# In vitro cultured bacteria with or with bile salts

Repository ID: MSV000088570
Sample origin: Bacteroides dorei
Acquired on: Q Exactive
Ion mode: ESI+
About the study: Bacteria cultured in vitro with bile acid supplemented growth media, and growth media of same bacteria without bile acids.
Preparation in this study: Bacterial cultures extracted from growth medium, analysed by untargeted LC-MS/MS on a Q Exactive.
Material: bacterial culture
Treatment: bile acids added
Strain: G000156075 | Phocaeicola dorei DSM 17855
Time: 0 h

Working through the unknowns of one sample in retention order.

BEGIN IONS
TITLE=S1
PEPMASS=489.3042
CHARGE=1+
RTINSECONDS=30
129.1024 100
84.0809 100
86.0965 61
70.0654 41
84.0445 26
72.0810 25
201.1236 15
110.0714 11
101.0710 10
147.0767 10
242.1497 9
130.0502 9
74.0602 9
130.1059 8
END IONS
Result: Tentative composition C21H41N6O7+.
Assigned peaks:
m/z 70.0654 C4H8N+
m/z 72.0810 C4H10N+
m/z 74.0602 C3H8NO+
m/z 84.0445 C4H6NO+
m/z 84.0809 C5H10N+
m/z 86.0965 C5H12N+
m/z 101.0710 C4H9N2O+
m/z 110.0714 C5H8N3+
m/z 129.1024 C6H13N2O+
m/z 130.0502 C5H8NO3+
m/z 147.0767 C5H11N2O3+
m/z 201.1236 C9H17N2O3+
m/z 242.1497 C11H20N3O3+

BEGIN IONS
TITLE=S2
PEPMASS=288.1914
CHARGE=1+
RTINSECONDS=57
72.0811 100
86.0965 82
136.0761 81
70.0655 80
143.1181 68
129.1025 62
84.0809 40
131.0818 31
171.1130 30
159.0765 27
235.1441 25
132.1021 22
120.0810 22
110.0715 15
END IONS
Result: Likely formula C13H25N3O4 ([M+H]+, ion C13H26N3O4+).
Assigned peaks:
m/z 70.0655 C4H8N+
m/z 72.0811 C4H10N+
m/z 84.0809 C5H10N+
m/z 86.0965 C5H12N+
m/z 110.0715 C5H8N3+ (C8H18O4 lost)
m/z 120.0810 C8H10N+ (C5H16N2O4 lost)
m/z 129.1025 C6H13N2O+ (C7H13NO3 lost)
m/z 131.0818 C5H11N2O2+ (C8H15NO2 lost)
m/z 132.1021 C6H14NO2+ (C7H12N2O2 lost)
m/z 136.0761 C8H10NO+ (C5H16N2O3 lost)
m/z 143.1181 C7H15N2O+ (C6H11NO3 lost)
m/z 159.0765 C6H11N2O3+ (C7H15NO lost)
m/z 171.1130 C8H15N2O2+ (C5H11NO2 lost)
m/z 235.1441 C13H19N2O2+ (2 H2O + NH3 lost)

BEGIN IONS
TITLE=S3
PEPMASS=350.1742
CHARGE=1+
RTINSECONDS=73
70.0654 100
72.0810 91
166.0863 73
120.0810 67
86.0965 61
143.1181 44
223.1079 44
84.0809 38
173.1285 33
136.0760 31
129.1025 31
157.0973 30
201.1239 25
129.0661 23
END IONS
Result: Likely formula C14H27N3O5S ([M+H]+, ion C14H28N3O5S+).
Assigned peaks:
m/z 70.0654 C4H8N+
m/z 72.0810 C4H10N+
m/z 84.0809 C5H10N+
m/z 86.0965 C5H12N+
m/z 120.0810 C8H10N+
m/z 129.0661 C5H9N2O2+
m/z 129.1025 C6H13N2O+
m/z 136.0760 C8H10NO+
m/z 143.1181 C7H15N2O+
m/z 157.0973 C7H13N2O2+ (C7H15NO3S lost)
m/z 166.0863 C9H12NO2+ (C5H16N2O3S lost)
m/z 173.1285 C8H17N2O2+ (C6H11NO3S lost)
m/z 201.1239 C9H17N2O3+ (C5H11NO2S lost)
m/z 223.1079 C11H15N2O3+ (C3H13NO2S lost)
Structure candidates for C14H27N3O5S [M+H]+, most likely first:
Val-Thr-Met, CSCCC(NC(=O)C(NC(=O)C(N)C(C)C)C(C)O)C(=O)O: 17%
other: 83%
